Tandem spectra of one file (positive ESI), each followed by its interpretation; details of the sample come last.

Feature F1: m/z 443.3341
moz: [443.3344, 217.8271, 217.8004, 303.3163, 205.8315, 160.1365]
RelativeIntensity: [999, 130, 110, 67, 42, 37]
The ion is C23H48NaO6+. This ion alone may not settle the call. Eluted at 643 s.

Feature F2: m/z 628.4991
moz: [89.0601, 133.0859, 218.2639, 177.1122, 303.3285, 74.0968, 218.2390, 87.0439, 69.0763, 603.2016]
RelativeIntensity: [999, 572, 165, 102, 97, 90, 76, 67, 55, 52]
Fragments: 177.1122 C8H17O4+, 133.0859 C6H13O3+, 89.0601 C4H9O2+, 87.0439 C4H7O2+. Tentatively CCCCCCCCCCCCCCOCCOCCOCCOCCOCCOCCOCCOCCOCCO or a related isomer (C32H66O10, [M+NH4]+). Likely class: Organooxygen compounds. Confidence 0.63. Eluted at 648 s.
Chance of each structure for C32H66O10 [M+NH4]+: CCCCCCCCCCCCCCOCCOCCOCCOCCOCCOCCOCCOCCOCCO: 0.63; other: 0.37

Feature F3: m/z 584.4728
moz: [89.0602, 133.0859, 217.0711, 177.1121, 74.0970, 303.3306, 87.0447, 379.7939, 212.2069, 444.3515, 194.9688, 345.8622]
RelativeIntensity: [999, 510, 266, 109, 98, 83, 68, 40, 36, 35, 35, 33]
Tentatively CCCCCCCCCCCCCCOCCOCCOCCOCCOCCOCCOCCOCCO or a related isomer (C30H62O9, [M+NH4]+). Likely class: Organooxygen compounds. Confidence 0.57. Eluted at 649 s.
Chance of each structure for C30H62O9 [M+NH4]+: CCCCCCCCCCCCCCOCCOCCOCCOCCOCCOCCOCCOCCO: 0.57; other: 0.43

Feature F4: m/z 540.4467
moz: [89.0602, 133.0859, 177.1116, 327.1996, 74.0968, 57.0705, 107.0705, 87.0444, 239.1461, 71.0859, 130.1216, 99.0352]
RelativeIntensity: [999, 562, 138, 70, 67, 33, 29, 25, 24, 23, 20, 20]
Tentatively CCCCCCCCCCCCCCOCCOCCOCCOCCOCCOCCOCCO or a related isomer (C28H58O8, [M+NH4]+). Likely class: Organooxygen compounds. Confidence 0.60. Eluted at 649 s.
Chance of each structure for C28H58O8 [M+NH4]+: CCCCCCCCCCCCCCOCCOCCOCCOCCOCCOCCOCCO: 0.60; other: 0.40

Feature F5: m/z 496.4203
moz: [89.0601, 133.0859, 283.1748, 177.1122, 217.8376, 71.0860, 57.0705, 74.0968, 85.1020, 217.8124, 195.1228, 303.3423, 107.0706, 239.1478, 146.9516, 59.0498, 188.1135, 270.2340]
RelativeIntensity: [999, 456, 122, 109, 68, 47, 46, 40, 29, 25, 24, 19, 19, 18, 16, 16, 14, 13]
C26H58NO7+; most likely C26H54O7 as [M+NH4]+. No structure assigned. Confidence 0.89. Eluted at 650 s.
Chance of each structure for C26H54O7 [M+NH4]+: 3,6,9,12,15,18-Hexaoxadotriacontan-1-ol, CCCCCCCCCCCCCCOCCOCCOCCOCCOCCOCCO: 0.30; CCCCCCCCCCCCC(C)OCCOCCOCCOCCOCCOCCO (in silico): 0.07; other: 0.63

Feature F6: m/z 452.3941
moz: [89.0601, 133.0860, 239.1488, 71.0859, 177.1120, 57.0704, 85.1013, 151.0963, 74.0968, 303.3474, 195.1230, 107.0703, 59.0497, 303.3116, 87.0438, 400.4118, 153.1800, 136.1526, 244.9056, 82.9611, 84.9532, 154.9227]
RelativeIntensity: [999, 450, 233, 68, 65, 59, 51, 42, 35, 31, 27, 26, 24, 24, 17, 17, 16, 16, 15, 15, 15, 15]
Fragment formulas: 239.1488 C10H23O6+, 71.0859 C5H11+, 57.0704 C4H9+. [M+NH4]+ of C24H50O6; probably CCCCCCCCCCCCCCOCCOCCOCCOCCOCCO or a near isomer. Likely class: Organooxygen compounds. Confidence 0.74. Eluted at 652 s.
Chance of each structure for C24H50O6 [M+NH4]+: CCCCCCCCCCCCCCOCCOCCOCCOCCOCCO: 0.74; other: 0.26

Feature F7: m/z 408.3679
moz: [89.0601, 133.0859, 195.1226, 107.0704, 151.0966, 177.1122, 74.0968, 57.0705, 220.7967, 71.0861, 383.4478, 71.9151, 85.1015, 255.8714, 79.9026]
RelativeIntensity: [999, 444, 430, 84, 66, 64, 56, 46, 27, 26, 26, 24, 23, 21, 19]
Assigned ions: 195.1226 C8H19O5+, 151.0966 C6H15O4+, 107.0704 C4H11O3+, 57.0705 C4H9+. Tentatively 2-[2-[2-(2-tetradecoxyethoxy)ethoxy]ethoxy]ethanol, CCCCCCCCCCCCCCOCCOCCOCCOCCO or a related isomer (C22H46O5, [M+NH4]+). Likely class: Organooxygen compounds. Confidence 0.65. Eluted at 652 s.
Chance of each structure for C22H46O5 [M+NH4]+: 2-[2-[2-(2-tetradecoxyethoxy)ethoxy]ethoxy]ethanol, CCCCCCCCCCCCCCOCCOCCOCCOCCO: 0.65; other: 0.35

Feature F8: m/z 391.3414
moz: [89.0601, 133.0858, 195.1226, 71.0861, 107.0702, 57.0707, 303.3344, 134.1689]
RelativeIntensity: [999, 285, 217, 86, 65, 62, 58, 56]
[M+H]+ of C22H46O5; probably 2-[2-[2-(2-tetradecoxyethoxy)ethoxy]ethoxy]ethanol, CCCCCCCCCCCCCCOCCOCCOCCOCCO or a near isomer. Likely class: Organooxygen compounds. Confidence 0.71. Eluted at 653 s.
Chance of each structure for C22H46O5 [M+H]+: 2-[2-[2-(2-tetradecoxyethoxy)ethoxy]ethoxy]ethanol, CCCCCCCCCCCCCCOCCOCCOCCOCCO: 0.71; other: 0.29

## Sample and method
Source given for the study: environmental samples
Acquired on: Q Exactive HF
Preparation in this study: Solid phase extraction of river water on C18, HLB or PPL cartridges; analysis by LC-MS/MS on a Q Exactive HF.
Extract: PPL solid phase extraction
Material: river water dissolved organic matter
Title: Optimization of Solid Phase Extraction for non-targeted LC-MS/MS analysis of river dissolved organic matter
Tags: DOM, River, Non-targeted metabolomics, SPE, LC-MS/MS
